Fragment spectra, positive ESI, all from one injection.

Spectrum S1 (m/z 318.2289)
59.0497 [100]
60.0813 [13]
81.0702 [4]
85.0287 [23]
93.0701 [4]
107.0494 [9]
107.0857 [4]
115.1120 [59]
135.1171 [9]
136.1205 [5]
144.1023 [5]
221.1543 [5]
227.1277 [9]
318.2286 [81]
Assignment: Tentative composition C16H32NO5+. This scan alone may not settle the call. RT 2.8 min.
Fragment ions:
318.2286 = precursor
221.1543 = C14H21O2+ loss of C2H11NO3
144.1023 = C7H14NO2+
135.1171 = C10H15+
115.1120 = C7H15O+
107.0857 = C8H11+
107.0494 = C7H7O+
93.0701 = C7H9+
85.0287 = C4H5O2+
81.0702 = C6H9+
60.0813 = C3H10N+
59.0497 = C3H7O+

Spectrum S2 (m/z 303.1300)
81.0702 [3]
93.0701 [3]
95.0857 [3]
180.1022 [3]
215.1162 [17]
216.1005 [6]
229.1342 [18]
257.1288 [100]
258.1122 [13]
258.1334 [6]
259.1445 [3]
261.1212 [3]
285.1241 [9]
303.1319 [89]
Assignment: Tentative composition C14H20N2NaO4+. This ion alone may not settle the call. RT 2.8 min.

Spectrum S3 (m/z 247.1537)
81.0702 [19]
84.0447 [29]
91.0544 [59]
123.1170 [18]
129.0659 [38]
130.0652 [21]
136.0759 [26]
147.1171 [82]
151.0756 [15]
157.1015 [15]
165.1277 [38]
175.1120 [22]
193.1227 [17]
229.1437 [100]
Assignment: Tentative composition C12H23O5+. RT 2.8 min.
Fragment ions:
229.1437 = C12H21O4+ loss of H2O
193.1227 = C12H17O2+ loss of 3 H2O
175.1120 = C12H15O+ loss of H8O4
165.1277 = C11H17O+ loss of CH6O4
157.1015 = C12H13+ loss of H10O5
151.0756 = C9H11O2+ loss of C3H12O3
147.1171 = C11H15+
123.1170 = C9H15+
91.0544 = C7H7+
81.0702 = C6H9+
Ranked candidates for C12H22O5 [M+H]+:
3-hydroxydodecanedioic acid, O=C(O)CCCCCCCCC(O)CC(=O)O 48%
5-hydroxydodecanedioic acid, O=C(O)CCCCCCC(O)CCCC(=O)O 3%
something else 49%

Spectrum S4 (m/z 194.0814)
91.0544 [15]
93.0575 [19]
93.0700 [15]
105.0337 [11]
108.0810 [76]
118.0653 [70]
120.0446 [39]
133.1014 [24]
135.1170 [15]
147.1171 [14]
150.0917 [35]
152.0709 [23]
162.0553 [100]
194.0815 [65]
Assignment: [M+H]+ of C10H11NO3, probably methyl 4-acetamidobenzoate, COC(=O)c1ccc(NC(C)=O)cc1. RT 2.8 min.
Fragment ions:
194.0815 = precursor
162.0553 = C9H8NO2+ loss of CH4O
152.0709 = C8H10NO2+ loss of C2H2O
150.0917 = C9H12NO+ loss of CO2
120.0446 = C7H6NO+ loss of C3H6O2
118.0653 = C8H8N+ loss of C2H4O3
108.0810 = C7H10N+ loss of C3H2O3
105.0337 = C7H5O+ benzoyl
93.0700 = C7H9+
93.0575 = C6H7N+•
91.0544 = C7H7+
Ranked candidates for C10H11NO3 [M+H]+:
methyl 4-acetamidobenzoate, COC(=O)c1ccc(NC(C)=O)cc1 75%
something else 25%

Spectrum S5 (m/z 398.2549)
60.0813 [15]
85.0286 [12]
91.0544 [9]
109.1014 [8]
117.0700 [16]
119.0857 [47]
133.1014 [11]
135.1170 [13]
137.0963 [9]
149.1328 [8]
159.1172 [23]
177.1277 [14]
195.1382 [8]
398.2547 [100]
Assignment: Likely formula C21H35NO6 ([M+H]+, ion C21H36NO6+). RT 2.9 min.
Fragment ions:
398.2547 = precursor
195.1382 = C12H19O2+
177.1277 = C12H17O+
159.1172 = C12H15+
149.1328 = C11H17+
137.0963 = C9H13O+
135.1170 = C10H15+
133.1014 = C10H13+
119.0857 = C9H11+
117.0700 = C9H9+
109.1014 = C8H13+
91.0544 = C7H7+
85.0286 = C4H5O2+
60.0813 = C3H10N+

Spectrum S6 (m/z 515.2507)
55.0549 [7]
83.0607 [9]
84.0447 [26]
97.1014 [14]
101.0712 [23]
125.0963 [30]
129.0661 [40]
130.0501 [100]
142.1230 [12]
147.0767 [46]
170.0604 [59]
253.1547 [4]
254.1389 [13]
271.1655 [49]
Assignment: Tentative composition C26H35N4O7+. RT 2.7 min.
Fragment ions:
271.1655 = C13H23N2O4+
254.1389 = C13H20NO4+
253.1547 = C13H21N2O3+
170.0604 = C11H8NO+
147.0767 = C5H11N2O3+
142.1230 = C8H16NO+
130.0501 = C5H8NO3+
129.0661 = C5H9N2O2+
125.0963 = C8H13O+
101.0712 = C4H9N2O+
97.1014 = C7H13+
84.0447 = C4H6NO+
83.0607 = C4H7N2+
55.0549 = C4H7+

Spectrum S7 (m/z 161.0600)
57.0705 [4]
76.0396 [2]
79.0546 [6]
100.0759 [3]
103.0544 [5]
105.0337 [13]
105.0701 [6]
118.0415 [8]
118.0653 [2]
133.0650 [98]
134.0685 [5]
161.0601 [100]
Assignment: Likely formula C10H10O3 ([M+H-H2O]+, ion C10H9O2+). RT 2.8 min.
Fragment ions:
161.0601 = precursor
133.0650 = C9H9O+ loss of CO
105.0701 = C8H9+ loss of C2O2
105.0337 = C7H5O+ loss of C3H4O
103.0544 = C8H7+ loss of C2H2O2
79.0546 = C6H7+ loss of C4H2O2
Ranked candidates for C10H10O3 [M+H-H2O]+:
3-Methoxycinnamic acid, COc1cccc(C=CC(=O)O)c1 10%
something else 90%

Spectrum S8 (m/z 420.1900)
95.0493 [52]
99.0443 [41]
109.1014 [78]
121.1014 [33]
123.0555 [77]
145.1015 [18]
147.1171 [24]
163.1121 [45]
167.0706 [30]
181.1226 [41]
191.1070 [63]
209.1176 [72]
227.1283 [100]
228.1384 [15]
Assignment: Likely formula C18H26O10 ([M+NH4]+, ion C18H30NO10+). This scan alone may not settle the call. RT 3.0 min.
Fragment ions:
228.1384 = C15H18NO+
227.1283 = C12H19O4+
209.1176 = C12H17O3+
191.1070 = C12H15O2+
181.1226 = C11H17O2+
167.0706 = C9H11O3+
163.1121 = C11H15O+
147.1171 = C11H15+
145.1015 = C11H13+
121.1014 = C9H13+
109.1014 = C8H13+
99.0443 = C5H7O2+
95.0493 = C6H7O+

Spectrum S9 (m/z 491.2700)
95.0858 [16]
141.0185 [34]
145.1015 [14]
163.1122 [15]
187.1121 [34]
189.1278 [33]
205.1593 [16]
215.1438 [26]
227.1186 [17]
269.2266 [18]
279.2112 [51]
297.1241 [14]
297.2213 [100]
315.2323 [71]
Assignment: Low-mass fragments fit 145.1015 C11H13+, 95.0858 C7H11+. Candidate ion formulas, none certain: C24H45O6P2+, score 0.13. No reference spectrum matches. RT 2.9 min.

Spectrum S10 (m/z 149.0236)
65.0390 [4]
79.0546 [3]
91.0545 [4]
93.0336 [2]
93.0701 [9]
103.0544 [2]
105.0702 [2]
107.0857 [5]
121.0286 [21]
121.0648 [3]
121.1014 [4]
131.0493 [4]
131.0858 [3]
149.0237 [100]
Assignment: The ion is C8H5O3+. RT 3.0 min.

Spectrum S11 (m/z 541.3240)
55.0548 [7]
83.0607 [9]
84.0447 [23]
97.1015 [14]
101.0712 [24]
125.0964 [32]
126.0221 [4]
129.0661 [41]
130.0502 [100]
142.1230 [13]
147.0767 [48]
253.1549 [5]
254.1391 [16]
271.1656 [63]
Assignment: Tentative composition C26H45N4O8+. RT 2.7 min.
Fragment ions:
271.1656 = C13H23N2O4+
254.1391 = C13H20NO4+
253.1549 = C13H21N2O3+
147.0767 = C5H11N2O3+
142.1230 = C8H16NO+
130.0502 = C5H8NO3+
129.0661 = C5H9N2O2+
125.0964 = C8H13O+
101.0712 = C4H9N2O+
97.1015 = C7H13+
84.0447 = C4H6NO+
83.0607 = C4H7N2+
55.0548 = C4H7+

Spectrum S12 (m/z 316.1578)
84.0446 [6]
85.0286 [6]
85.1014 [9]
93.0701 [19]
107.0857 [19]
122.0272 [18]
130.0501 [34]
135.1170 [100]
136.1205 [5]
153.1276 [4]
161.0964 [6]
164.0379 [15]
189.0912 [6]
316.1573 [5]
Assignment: Tentative composition C15H26NO4S+. This scan alone may not settle the call. RT 2.9 min.
Fragment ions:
316.1573 = precursor
189.0912 = C12H13O2+
164.0379 = C5H10NO3S+
161.0964 = C11H13O+
153.1276 = C10H17O+
135.1170 = C10H15+
130.0501 = C5H8NO3+
122.0272 = C3H8NO2S+
107.0857 = C8H11+
93.0701 = C7H9+
85.1014 = C6H13+
85.0286 = C4H5O2+
84.0446 = C4H6NO+

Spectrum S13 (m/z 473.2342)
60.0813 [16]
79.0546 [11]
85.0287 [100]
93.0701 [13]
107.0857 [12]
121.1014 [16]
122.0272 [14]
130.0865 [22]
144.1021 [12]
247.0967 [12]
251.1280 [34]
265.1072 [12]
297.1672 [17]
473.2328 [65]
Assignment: Tentative composition C22H37N2O7S+. RT 3.0 min.
Fragment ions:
473.2328 = precursor
265.1072 = C14H17O5+
251.1280 = C14H19O4+
247.0967 = C14H15O4+
144.1021 = C7H14NO2+
130.0865 = C6H12NO2+
122.0272 = C3H8NO2S+
121.1014 = C9H13+
107.0857 = C8H11+
93.0701 = C7H9+
85.0287 = C4H5O2+
79.0546 = C6H7+
60.0813 = C3H10N+
Ranked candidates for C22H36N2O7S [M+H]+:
CCC=CCC=CC(CC(=O)OC(CC(=O)[O-])C[N+](C)(C)C)SCC(NC(C)=O)C(=O)O (in silico) 13%
something else 87%

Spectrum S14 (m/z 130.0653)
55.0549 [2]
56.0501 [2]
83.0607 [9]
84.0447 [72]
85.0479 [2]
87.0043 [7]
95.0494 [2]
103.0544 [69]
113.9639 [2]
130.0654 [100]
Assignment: The ion is C9H8N+. This scan alone may not settle the call. RT 2.7 min.

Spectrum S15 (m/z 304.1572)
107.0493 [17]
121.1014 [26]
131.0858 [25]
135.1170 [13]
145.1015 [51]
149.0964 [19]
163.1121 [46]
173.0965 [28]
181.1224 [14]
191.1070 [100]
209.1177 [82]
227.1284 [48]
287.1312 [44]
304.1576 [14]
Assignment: The ion is C14H26NO4S+. This scan alone may not settle the call. RT 2.7 min.
Fragment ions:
304.1576 = precursor
287.1312 = C14H23O4S+ loss of NH3
227.1284 = C12H19O4+ loss of C2H7NS
209.1177 = C12H17O3+ loss of C2H9NOS
191.1070 = C12H15O2+
181.1224 = C11H17O2+
173.0965 = C12H13O+
163.1121 = C11H15O+
149.0964 = C10H13O+
145.1015 = C11H13+
135.1170 = C10H15+
131.0858 = C10H11+
121.1014 = C9H13+
107.0493 = C7H7O+

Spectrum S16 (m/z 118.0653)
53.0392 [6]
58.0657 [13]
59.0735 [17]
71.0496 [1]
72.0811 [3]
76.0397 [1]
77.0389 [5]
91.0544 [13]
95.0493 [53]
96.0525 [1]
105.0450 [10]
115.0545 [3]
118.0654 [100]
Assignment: The ion is C8H8N+. May be an in-source fragment. RT 2.8 min.

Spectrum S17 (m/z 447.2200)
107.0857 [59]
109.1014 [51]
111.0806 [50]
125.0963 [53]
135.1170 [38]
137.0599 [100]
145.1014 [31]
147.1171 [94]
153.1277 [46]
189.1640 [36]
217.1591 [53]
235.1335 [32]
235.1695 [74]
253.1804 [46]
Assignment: Likely formula C21H34O10 ([M+H]+, ion C21H35O10+). RT 3.0 min.
Fragment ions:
253.1804 = C15H25O3+
235.1695 = C15H23O2+
235.1335 = C14H19O3+
217.1591 = C15H21O+
189.1640 = C14H21+
153.1277 = C10H17O+
147.1171 = C11H15+
145.1014 = C11H13+
137.0599 = C8H9O2+
135.1170 = C10H15+
125.0963 = C8H13O+
111.0806 = C7H11O+
109.1014 = C8H13+
107.0857 = C8H11+

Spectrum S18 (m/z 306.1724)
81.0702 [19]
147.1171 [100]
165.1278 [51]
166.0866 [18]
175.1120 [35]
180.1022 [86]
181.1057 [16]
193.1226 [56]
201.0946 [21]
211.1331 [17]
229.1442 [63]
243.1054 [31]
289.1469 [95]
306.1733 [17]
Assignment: Precursor loses NH3 to 289.1469. Candidate ion formulas, none certain: C14H28NO4S+, score 0.83. Under C14H28NO4S+: main product ions: 289.1469 C14H25O4S+, 243.1054 C12H19O3S+, 229.1442 C12H21O4+, 211.1331 C12H19O3+, 201.0946 C10H17O2S+, 193.1226 C12H17O2+, 175.1120 C12H15O+, 166.0866 C9H12NO2+, 165.1278 C11H17O+, 147.1171 C11H15+, 81.0702 C6H9+. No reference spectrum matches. RT 2.9 min.

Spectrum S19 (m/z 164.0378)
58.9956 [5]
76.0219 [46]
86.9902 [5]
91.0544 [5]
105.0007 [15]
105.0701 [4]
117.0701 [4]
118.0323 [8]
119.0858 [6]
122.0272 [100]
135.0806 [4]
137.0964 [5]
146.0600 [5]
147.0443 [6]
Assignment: [M+H]+ of C5H9NO3S; best candidate, uncertain: N-acetyl-l-cysteine, CC(=O)NC(CS)C(=O)O. This scan alone may not settle the call. RT 2.8 min.
Fragment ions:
122.0272 = C3H8NO2S+ loss of C2H2O
118.0323 = C4H8NOS+ loss of CH2O2
105.0007 = C3H5O2S+ loss of C2H5NO
86.9902 = C3H3OS+ loss of C2H7NO2
76.0219 = C2H6NS+ loss of C3H4O3
58.9956 = C2H3S+
Ranked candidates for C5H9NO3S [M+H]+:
N-acetyl-l-cysteine, CC(=O)NC(CS)C(=O)O 55%
something else 45%

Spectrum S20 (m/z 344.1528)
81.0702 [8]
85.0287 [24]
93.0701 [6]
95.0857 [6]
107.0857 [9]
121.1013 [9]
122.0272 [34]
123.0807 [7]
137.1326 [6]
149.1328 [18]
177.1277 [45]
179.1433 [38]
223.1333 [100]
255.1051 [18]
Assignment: Likely formula C16H25NO5S ([M+H]+, ion C16H26NO5S+). Likely class: Carboxylic acids and derivatives. RT 3.0 min.
Fragment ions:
255.1051 = C13H19O3S+ loss of C3H7NO2
223.1333 = C13H19O3+
179.1433 = C12H19O+
177.1277 = C12H17O+
149.1328 = C11H17+
137.1326 = C10H17+
123.0807 = C8H11O+
122.0272 = C3H8NO2S+
121.1013 = C9H13+
107.0857 = C8H11+
95.0857 = C7H11+
93.0701 = C7H9+
85.0287 = C4H5O2+
81.0702 = C6H9+

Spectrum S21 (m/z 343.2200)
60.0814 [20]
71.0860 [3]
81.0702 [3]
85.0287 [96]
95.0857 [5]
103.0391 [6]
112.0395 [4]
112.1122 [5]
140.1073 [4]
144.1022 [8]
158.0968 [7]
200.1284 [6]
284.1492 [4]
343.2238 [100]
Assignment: Likely formula C17H30N2O5 ([M+H]+, ion C17H31N2O5+). RT 2.8 min.
Fragment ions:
343.2238 = precursor
200.1284 = C10H18NO3+
158.0968 = C11H12N+
144.1022 = C7H14NO2+
140.1073 = C8H14NO+
112.1122 = C7H14N+
112.0395 = C5H6NO2+
103.0391 = C4H7O3+
95.0857 = C7H11+
85.0287 = C4H5O2+
60.0814 = C3H10N+

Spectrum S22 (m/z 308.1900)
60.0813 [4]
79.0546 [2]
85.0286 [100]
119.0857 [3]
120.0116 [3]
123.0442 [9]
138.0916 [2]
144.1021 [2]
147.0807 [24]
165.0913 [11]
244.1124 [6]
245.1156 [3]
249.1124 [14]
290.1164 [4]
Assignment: Low-mass fragments fit 85.0286 C4H5O2+. Candidate ion formulas, none certain: C14H30NO4S+, score 0.25. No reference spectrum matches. RT 3.0 min.

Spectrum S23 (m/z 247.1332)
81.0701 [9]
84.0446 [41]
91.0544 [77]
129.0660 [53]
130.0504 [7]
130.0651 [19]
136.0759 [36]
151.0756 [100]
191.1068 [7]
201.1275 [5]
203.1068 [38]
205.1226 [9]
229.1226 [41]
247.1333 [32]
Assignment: Tentatively Gamma-CEHC, Cc1c(O)cc2c(c1C)OC(C)(CCC(=O)O)CC2 or a related isomer (C15H20O4, [M+H-H2O]+). RT 2.9 min.
Fragment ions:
247.1333 = precursor
229.1226 = C15H17O2+ loss of H2O
205.1226 = C13H17O2+ loss of C2H2O
203.1068 = C13H15O2+ loss of C2H4O
201.1275 = C14H17O+ loss of CH2O2
191.1068 = C12H15O2+ loss of C3H4O
151.0756 = C9H11O2+ loss of C6H8O
91.0544 = C7H7+
81.0701 = C6H9+
Ranked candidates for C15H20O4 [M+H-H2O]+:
Gamma-CEHC, Cc1c(O)cc2c(c1C)OC(C)(CCC(=O)O)CC2 24%
Cc1cc(O)c(C)c2c1OC(C)(CCC(=O)O)CC2 12%
Cc1cc2c(c(C)c1O)CCC(C)(CCC(=O)O)O2 9%
something else 55%

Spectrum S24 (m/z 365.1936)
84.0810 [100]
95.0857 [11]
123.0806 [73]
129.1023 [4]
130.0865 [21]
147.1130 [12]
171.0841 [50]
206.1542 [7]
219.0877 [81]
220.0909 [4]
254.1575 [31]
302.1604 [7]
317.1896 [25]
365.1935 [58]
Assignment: Likely formula C16H32N2O3S2 ([M+H]+, ion C16H33N2O3S2+). RT 3.0 min.
Fragment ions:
365.1935 = precursor
317.1896 = C15H29N2O3S+ loss of CH4S
302.1604 = C15H28NOS2+ loss of CH5NO2
254.1575 = C14H24NOS+
219.0877 = C10H19OS2+
206.1542 = C13H20NO+
171.0841 = C9H15OS+
147.1130 = C6H15N2O2+
130.0865 = C6H12NO2+
129.1023 = C6H13N2O+
123.0806 = C8H11O+
95.0857 = C7H11+
84.0810 = C5H10N+
Ranked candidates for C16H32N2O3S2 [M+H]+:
CSCCC(CCCCC(=O)NCCCCC(N)C(=O)O)SC (in silico) 18%
something else 82%

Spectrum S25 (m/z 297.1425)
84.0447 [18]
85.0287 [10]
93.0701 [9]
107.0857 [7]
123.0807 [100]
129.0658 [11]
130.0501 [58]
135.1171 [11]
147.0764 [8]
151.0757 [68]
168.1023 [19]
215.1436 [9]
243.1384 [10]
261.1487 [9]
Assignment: Likely formula C14H20N2O5 ([M+H]+, ion C14H21N2O5+). This scan alone may not settle the call. RT 2.8 min.
Fragment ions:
168.1023 = C9H14NO2+
151.0757 = C9H11O2+
147.0764 = C5H11N2O3+
135.1171 = C10H15+
130.0501 = C5H8NO3+
129.0658 = C5H9N2O2+
123.0807 = C8H11O+
107.0857 = C8H11+
93.0701 = C7H9+
85.0287 = C4H5O2+
84.0447 = C4H6NO+

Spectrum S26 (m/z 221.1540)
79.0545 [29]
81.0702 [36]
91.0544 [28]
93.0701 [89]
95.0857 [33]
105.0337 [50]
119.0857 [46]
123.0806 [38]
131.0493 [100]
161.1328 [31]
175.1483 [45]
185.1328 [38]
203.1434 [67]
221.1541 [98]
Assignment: The ion is C14H21O2+. RT 2.9 min.
Fragment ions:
221.1541 = precursor
203.1434 = C14H19O+ loss of H2O
185.1328 = C14H17+ loss of 2 H2O
175.1483 = C13H19+ loss of CH2O2
161.1328 = C12H17+ loss of C2H4O2
123.0806 = C8H11O+ loss of C6H10O
119.0857 = C9H11+
105.0337 = C7H5O+
95.0857 = C7H11+
93.0701 = C7H9+
91.0544 = C7H7+
81.0702 = C6H9+
79.0545 = C6H7+

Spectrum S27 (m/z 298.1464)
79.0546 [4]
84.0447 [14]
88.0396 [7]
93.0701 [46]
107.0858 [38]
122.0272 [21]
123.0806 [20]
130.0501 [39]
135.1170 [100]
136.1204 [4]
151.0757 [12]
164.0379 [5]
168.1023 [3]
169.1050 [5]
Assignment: Candidate ion formulas, none certain: C15H24NO3S+, score 0.54. Top candidate: [M+H]+ of C15H23NO3S. Under C15H24NO3S+: fragment formulas: 169.1050 C10H17S+, 164.0379 C5H10NO3S+, 151.0757 C9H11O2+, 135.1170 C10H15+, 130.0501 C5H8NO3+, 123.0806 C8H11O+, 122.0272 C3H8NO2S+, 107.0858 C8H11+, 93.0701 C7H9+, 88.0396 C3H6NO2+, 84.0447 C4H6NO+, 79.0546 C6H7+. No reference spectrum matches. RT 2.8 min.

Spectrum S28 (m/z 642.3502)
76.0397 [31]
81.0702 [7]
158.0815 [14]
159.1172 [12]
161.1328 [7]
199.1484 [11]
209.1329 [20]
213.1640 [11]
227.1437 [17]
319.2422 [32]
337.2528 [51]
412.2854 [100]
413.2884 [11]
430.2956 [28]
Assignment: Tentatively CC(CCC(=O)NCC(=O)O)C1CCC2C3C(O)CC4CC(OC5OC(C(=O)O)C(O)C(O)C5O)CCC4(C)C3CC(O)C12C or a related isomer (C32H51NO12, [M+H]+). Likely class: Steroids and steroid derivatives. RT 3.0 min.
Fragment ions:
430.2956 = C26H40NO4+
412.2854 = C26H38NO3+
337.2528 = C24H33O+
319.2422 = C24H31+
227.1437 = C16H19O+
213.1640 = C16H21+
209.1329 = C16H17+
199.1484 = C15H19+
161.1328 = C12H17+
159.1172 = C12H15+
158.0815 = C7H12NO3+
81.0702 = C6H9+
76.0397 = C2H6NO2+
Ranked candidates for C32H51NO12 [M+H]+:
CC(CCC(=O)NCC(=O)O)C1CCC2C3C(O)CC4CC(OC5OC(C(=O)O)C(O)C(O)C5O)CCC4(C)C3CC(O)C12C 13%
CC(CCC(=O)NCC(=O)O)C1CCC2C3CCC4CC(OC5OC(C(=O)O)C(O)C(O)C5O)CC(O)C4(C)C3CC(O)C12C 4%
CC(CCC(=O)NCC(=O)O)C1CCC2C3C(O)CC4CC(O)CCC4(C)C3CC(OC3OC(C(=O)O)C(O)C(O)C3O)C12C (in silico) 3%
something else 80%

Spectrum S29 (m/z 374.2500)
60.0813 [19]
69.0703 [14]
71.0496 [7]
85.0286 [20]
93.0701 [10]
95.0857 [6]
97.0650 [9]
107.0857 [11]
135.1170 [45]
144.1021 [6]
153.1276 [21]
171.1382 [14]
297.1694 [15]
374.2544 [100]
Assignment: Low-mass fragments fit 135.1170 C10H15+, 107.0857 C8H11+, 95.0857 C7H11+, 93.0701 C7H9+, 85.0286 C4H5O2+, 69.0703 C5H9+, 60.0813 C3H10N+. Formula: undetermined. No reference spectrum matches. RT 2.9 min.

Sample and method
Species: Homo sapiens
MS platform: Q Exactive
Study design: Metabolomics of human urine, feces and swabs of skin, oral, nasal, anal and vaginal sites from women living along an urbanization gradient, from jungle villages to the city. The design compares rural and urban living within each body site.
Sample metadata: clinical group: healthy; extract: methanol; method: C18 positive ESI, Q Exactive; material: urine
Study: Amerindians UrbanizationGradient
